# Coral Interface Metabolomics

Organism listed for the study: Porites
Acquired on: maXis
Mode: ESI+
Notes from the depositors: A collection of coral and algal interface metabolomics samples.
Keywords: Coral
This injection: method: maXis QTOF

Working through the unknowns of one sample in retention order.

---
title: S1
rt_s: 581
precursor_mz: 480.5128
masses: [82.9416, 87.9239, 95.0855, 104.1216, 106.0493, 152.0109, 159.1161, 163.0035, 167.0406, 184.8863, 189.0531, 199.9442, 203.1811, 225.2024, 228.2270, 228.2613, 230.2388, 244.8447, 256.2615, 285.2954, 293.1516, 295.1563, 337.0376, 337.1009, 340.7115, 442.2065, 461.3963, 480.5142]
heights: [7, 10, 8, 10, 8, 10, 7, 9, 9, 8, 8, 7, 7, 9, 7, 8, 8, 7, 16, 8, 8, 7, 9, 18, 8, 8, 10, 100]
Tentative composition C32H66NO+. This scan alone may not settle the call.

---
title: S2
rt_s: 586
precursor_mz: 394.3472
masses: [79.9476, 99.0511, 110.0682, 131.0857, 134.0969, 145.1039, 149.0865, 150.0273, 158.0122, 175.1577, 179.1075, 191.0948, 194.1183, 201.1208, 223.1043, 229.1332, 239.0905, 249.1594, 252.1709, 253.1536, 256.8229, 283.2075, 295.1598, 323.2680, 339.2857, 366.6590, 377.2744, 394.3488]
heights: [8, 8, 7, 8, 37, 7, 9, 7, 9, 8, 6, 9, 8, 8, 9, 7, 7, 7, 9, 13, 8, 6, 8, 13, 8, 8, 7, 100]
Fragments with one fitting formula: 134.0969 C9H12N+, 131.0857 C10H11+.

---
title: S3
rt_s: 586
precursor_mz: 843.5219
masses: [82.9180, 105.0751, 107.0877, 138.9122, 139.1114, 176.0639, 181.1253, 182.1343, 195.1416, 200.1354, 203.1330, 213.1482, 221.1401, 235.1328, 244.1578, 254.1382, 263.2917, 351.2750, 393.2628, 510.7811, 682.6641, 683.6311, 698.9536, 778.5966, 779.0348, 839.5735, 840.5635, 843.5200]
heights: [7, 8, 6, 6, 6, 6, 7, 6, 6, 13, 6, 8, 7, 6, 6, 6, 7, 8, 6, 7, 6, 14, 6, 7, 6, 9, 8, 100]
Tentative composition C46H76NaO12+.

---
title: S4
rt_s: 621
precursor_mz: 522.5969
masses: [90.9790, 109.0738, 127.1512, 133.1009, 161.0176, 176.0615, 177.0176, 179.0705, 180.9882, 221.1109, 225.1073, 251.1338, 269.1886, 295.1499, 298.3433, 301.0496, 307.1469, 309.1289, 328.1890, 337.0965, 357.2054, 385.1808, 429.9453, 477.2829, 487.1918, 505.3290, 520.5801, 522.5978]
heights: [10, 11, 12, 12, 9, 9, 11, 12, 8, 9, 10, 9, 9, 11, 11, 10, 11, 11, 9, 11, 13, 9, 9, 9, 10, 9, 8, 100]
Tentative composition C36H76N+.

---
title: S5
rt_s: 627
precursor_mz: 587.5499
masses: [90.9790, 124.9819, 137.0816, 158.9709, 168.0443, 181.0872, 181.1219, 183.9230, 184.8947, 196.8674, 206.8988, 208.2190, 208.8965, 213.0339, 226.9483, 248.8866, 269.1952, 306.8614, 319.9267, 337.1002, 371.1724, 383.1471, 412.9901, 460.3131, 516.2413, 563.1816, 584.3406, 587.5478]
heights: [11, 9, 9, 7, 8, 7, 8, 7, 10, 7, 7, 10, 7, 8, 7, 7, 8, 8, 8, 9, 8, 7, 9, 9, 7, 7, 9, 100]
Tentative composition C36H72N2NaO2+. This ion alone may not settle the call.

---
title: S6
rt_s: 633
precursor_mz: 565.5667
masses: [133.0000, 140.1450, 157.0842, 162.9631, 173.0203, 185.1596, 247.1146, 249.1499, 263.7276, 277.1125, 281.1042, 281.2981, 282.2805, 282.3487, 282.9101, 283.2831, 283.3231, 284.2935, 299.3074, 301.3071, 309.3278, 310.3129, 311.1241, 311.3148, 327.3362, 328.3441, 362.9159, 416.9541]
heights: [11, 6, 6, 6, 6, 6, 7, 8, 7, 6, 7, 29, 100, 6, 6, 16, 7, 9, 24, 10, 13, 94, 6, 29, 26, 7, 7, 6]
Ion formula C36H73N2O2+; adduct and structure open. This scan alone may not settle the call.

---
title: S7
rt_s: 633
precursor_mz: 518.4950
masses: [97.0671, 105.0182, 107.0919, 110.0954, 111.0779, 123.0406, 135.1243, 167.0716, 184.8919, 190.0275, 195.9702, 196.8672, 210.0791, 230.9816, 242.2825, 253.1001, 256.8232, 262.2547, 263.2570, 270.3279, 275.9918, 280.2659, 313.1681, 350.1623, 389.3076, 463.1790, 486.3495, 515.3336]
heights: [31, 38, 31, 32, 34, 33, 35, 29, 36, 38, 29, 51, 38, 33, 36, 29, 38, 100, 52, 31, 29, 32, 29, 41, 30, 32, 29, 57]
Fragments with one fitting formula: 105.0182 C3H5O4+.

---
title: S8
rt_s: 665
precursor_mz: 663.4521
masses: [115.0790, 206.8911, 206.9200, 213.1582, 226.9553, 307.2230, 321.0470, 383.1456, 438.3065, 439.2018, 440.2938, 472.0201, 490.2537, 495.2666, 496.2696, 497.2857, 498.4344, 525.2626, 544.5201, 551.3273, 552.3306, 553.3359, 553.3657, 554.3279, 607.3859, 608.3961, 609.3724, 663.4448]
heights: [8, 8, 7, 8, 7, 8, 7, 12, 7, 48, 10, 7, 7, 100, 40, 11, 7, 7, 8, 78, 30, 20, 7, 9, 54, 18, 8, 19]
Likely Tris(2,4-di-tert-butylphenyl)phosphate, CC(C)(C)c1ccc(OP(=O)(Oc2ccc(C(C)(C)C)cc2C(C)(C)C)Oc2ccc(C(C)(C)C)cc2C(C)(C)C)c(C(C)(C)C)c1 or a close isomer (C42H63O4P, [M+H]+). Estimated probability 0.75.
Peak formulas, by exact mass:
- 439.2018: C26H32O4P+
- 495.2666: C30H40O4P+
- 551.3273: C34H48O4P+
- 608.3961: C38H57O4P+•
Candidates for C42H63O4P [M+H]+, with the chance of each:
- Tris(2,4-di-tert-butylphenyl)phosphate, CC(C)(C)c1ccc(OP(=O)(Oc2ccc(C(C)(C)C)cc2C(C)(C)C)Oc2ccc(C(C)(C)C)cc2C(C)(C)C)c(C(C)(C)C)c1: 0.43
- tris(2,6-ditert-butylphenyl) phosphate, CC(C)(C)c1cccc(C(C)(C)C)c1OP(=O)(Oc1c(C(C)(C)C)cccc1C(C)(C)C)Oc1c(C(C)(C)C)cccc1C(C)(C)C: 0.04
- something else: 0.53

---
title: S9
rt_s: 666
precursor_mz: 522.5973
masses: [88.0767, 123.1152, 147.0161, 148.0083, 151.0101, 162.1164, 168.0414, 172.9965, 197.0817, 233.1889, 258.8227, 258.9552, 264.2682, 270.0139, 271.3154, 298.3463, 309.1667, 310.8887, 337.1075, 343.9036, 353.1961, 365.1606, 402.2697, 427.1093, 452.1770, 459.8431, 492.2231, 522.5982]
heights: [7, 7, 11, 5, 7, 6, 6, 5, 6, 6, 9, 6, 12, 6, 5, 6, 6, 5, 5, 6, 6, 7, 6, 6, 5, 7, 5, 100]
Tentative composition C36H76N+.

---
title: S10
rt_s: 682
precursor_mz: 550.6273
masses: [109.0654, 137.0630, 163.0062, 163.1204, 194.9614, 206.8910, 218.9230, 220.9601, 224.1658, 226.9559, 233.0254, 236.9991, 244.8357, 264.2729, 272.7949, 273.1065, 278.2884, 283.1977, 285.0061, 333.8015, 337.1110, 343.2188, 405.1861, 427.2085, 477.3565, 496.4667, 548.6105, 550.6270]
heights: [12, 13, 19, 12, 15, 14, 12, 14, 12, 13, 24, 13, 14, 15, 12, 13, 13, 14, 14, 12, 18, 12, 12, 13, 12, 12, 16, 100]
Tentative composition C38H80N+. Some main peaks are unassigned, so the spectrum may be mixed.

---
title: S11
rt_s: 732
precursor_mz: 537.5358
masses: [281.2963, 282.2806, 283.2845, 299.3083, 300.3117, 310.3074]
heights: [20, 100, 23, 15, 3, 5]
C34H69N2O2+; most likely C34H68N2O2 as [M+H]+. No structure assigned. This scan alone may not settle the call. Estimated probability 0.75.
Peak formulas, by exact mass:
- 281.2963: C18H37N2+
- 282.2806: C18H36NO+
Candidates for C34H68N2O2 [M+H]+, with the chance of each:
- N-[2-(hexadecanoylamino)ethyl]hexadecanamide, CCCCCCCCCCCCCCCC(=O)NCCNC(=O)CCCCCCCCCCCCCCC: 0.26
- 2-hexyl-N-[2-(2-hexyldecanoylamino)ethyl]decanamide, CCCCCCCCC(CCCCCC)C(=O)NCCNC(=O)C(CCCCCC)CCCCCCCC: 0.04
- something else: 0.70

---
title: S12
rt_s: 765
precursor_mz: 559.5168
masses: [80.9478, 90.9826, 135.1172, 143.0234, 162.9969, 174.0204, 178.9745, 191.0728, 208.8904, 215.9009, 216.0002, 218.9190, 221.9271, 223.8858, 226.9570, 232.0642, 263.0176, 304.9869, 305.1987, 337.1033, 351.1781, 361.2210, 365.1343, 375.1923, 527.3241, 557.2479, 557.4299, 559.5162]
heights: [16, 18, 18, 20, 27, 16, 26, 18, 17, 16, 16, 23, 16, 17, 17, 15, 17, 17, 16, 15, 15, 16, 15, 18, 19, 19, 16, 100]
Tentative composition C34H68N2NaO2+. This ion alone may not settle the call. Some main peaks are unassigned, so the spectrum may be mixed.

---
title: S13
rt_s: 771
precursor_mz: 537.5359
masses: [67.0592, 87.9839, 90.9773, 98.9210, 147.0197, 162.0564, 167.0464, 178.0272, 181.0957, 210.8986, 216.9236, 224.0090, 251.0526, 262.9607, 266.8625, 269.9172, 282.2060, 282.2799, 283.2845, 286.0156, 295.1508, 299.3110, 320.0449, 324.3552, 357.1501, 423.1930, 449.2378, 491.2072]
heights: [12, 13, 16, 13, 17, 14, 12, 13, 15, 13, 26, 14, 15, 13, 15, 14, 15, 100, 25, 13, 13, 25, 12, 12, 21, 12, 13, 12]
Tentative composition C34H69N2O2+. This scan alone may not settle the call. Some main peaks are unassigned, so the spectrum may be mixed.

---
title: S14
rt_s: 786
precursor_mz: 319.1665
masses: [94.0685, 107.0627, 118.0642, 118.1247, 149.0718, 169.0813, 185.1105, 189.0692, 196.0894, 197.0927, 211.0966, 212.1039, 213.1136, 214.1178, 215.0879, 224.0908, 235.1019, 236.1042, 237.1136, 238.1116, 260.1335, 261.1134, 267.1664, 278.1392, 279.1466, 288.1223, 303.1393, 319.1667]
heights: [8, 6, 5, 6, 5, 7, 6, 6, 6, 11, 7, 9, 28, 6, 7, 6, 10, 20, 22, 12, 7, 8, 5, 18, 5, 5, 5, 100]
No confident match or formula.
